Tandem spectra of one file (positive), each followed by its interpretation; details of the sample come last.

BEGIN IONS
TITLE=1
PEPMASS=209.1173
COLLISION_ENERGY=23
135.0805 81 C9H11O+ (C3H6O2 lost)
149.0236 5
202.0780 8
209.1174 100 C12H17O3+ precursor
END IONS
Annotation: Likely formula C12H16O3 ([M+H]+, ion C12H17O3+). RT = 1635 s

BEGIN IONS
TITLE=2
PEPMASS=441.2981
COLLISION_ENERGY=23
69.0330 6 C4H5O+
132.1292 6
202.0778 43
203.0812 7
254.8341 7
307.2833 7
326.0667 8
421.8544 7
423.2900 8 C28H39O3+ (H2O lost)
441.2977 100 C28H41O4+ precursor
END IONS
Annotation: Tentative composition C28H41O4+. Possibly formed in the source. The spectrum may be mixed. RT = 1631 s

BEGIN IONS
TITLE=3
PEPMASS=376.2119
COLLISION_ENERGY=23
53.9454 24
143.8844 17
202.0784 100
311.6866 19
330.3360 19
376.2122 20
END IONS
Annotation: Tentative composition C21H30NO5+. RT = 1630 s

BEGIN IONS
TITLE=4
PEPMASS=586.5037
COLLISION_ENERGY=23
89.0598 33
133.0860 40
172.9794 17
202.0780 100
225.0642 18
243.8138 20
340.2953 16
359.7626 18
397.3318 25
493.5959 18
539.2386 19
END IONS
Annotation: Tentative composition C34H68NO6+. RT = 1634 s

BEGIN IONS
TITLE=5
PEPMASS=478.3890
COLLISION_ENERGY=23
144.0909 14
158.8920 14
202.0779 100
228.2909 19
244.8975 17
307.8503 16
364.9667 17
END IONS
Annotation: Tentative composition C29H52NO4+. RT = 1632 s

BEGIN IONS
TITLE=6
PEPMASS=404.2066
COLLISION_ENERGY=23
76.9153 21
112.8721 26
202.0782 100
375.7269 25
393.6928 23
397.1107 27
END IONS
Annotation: Tentative composition C22H30NO6+. A better scan would help confirm this. Some main peaks are unassigned, so the spectrum may be mixed. RT = 1630 s

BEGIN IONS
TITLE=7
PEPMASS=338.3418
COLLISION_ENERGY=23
57.0699 1 C4H9+
60.0558 2
64.8848 1
69.0700 2 C5H9+
83.0853 2 C6H11+
91.1204 1
106.1118 1
119.0144 1
135.1169 2 C10H15+
137.1319 2 C10H17+
175.8239 1
202.0776 7
254.2475 2 C16H32NO+ (C6H12 lost)
261.1554 2
303.3050 9 C22H39+ (H2O + NH3 lost)
321.3153 11 C22H41O+ (NH3 lost)
338.3419 100 C22H44NO+ precursor
END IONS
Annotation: A weak lead: FA 22:1 amide, C22H43NO, [M+H]+. RT = 1629 s

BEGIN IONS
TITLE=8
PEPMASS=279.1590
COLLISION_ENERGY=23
53.0159 11
56.9604 11
80.9478 14
149.0234 100 C8H5O3+
167.0337 25 C8H7O4+
168.0918 9
202.0779 59
224.7708 9
235.1341 10
END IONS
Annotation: Likely formula C16H22O4 ([M+H]+, ion C16H23O4+). Class: Benzene and substituted derivatives. RT = 1632 s.
Structure candidates for C16H22O4 [M+H]+, most likely first: 0.30 Diisobutyl phthalate, CC(C)COC(=O)c1ccccc1C(=O)OCC(C)C; 0.70 none of these

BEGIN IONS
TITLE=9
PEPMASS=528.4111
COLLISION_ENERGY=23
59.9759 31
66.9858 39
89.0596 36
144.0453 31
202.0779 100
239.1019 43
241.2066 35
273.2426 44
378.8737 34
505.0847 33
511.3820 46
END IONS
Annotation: Tentative composition C26H58NO9+. A better scan would help confirm this. RT = 1632 s

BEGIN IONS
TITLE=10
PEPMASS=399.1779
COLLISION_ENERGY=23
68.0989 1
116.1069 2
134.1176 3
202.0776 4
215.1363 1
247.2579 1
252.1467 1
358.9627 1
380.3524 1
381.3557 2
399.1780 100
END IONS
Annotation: Tentative composition C21H28NaO6+. Another ion of the same compound would help confirm this. RT = 1635 s

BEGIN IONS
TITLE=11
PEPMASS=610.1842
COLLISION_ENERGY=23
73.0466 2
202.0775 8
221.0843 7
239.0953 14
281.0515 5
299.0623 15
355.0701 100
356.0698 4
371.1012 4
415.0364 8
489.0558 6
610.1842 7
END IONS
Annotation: Likely siloxane background ion. RT = 1635 s

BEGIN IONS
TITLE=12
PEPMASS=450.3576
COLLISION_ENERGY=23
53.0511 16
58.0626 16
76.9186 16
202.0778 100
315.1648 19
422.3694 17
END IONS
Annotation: Tentative composition C27H48NO4+. RT = 1634 s

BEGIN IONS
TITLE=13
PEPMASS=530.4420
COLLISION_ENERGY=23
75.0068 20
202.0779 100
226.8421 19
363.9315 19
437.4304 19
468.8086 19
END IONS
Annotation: Tentative composition C30H60NO6+. A better scan would help confirm this. RT = 1630 s

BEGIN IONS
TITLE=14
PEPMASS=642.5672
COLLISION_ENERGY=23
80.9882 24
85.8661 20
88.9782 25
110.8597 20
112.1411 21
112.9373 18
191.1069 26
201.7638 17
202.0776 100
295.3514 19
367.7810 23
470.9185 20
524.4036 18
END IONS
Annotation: Tentative composition C38H76NO6+. A better scan would help confirm this. Some main peaks are unassigned, so the spectrum may be mixed. RT = 1634 s

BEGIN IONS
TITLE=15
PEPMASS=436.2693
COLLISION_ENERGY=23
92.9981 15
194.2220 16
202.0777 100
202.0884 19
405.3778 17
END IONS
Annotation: Tentative composition C24H38NO6+. RT = 1632 s

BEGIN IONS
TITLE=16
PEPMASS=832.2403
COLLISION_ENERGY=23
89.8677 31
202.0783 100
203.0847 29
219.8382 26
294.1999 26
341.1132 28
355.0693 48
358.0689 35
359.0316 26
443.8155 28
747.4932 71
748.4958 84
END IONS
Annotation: Likely siloxane background ion. A better scan would help confirm this. RT = 1635 s

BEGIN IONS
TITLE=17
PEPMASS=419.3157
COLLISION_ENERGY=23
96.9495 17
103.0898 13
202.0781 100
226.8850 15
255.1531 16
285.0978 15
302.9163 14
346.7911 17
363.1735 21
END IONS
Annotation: Tentative composition C26H43O4+. Some main peaks are unassigned, so the spectrum may be mixed. The spectrum may be mixed. RT = 1634 s

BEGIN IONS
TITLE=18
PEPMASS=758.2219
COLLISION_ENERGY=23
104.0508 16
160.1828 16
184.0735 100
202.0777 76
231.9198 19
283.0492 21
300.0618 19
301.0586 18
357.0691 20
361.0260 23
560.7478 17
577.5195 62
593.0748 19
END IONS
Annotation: Likely siloxane background ion. A better scan would help confirm this. RT = 1629 s

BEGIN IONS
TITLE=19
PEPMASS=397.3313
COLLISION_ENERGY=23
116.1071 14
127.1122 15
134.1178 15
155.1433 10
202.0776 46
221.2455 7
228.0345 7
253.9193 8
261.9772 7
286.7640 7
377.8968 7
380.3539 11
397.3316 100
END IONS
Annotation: The ion is C24H45O4+. A better scan would help confirm this. RT = 1629 s

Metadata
Sample origin: Homo sapiens
Mass spectrometer: Thermo Orbitrap Exploris 240
Time: 24 hours post infection
Strain: HFF-hTERT fibroblasts
Material: cultured fibroblast cells
Treatment: HCMV infection (TB40/E-GFP)
Study: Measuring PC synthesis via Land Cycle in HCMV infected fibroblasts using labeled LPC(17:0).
